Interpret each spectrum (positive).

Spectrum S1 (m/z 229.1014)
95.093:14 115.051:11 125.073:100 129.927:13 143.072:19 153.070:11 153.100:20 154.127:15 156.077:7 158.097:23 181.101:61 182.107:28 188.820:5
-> Ion formula C10H17N2O2S+; adduct and structure open. This scan alone may not settle the call. Some main peaks are unassigned, so the spectrum may be mixed. Eluted at 1.9 min.

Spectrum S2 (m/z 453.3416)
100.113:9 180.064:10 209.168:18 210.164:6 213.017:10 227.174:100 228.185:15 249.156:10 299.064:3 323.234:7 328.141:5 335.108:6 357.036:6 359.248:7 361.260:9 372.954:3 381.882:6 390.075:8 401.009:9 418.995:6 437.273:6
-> Ion formula probably C24H45N4O4+. Eluted at 1.3 min.
Assigned peaks: 249.156: C9H21N4O4+; 227.174: C12H23N2O2+; 180.064: C9H10NO3+; 100.113: C6H14N+

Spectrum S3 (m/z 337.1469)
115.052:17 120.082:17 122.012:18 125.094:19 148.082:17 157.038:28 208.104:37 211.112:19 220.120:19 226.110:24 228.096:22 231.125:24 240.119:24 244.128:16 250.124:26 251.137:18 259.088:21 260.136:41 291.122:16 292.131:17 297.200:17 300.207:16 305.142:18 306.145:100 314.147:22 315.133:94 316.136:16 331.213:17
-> Neutral losses: C5H7NO3 to 208.104. No formula scored well. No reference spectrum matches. Eluted at 3.0 min.

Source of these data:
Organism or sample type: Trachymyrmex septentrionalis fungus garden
Instrument: maXis
Preparation in this study: Fungus garden extracted with DCM:MeOH 2:1; UPLC on Kinetex 1.7 um C18 column (50x2.1 mm) with maXis Q-TOF (Bruker) ESI MS/MS.
Extract: DCM:MeOH 2:1
Method: C18 UHPLC, maXis Q-TOF ESI
Material: fungus garden
Study: 20180213 NSF FGA metadata MassIVE
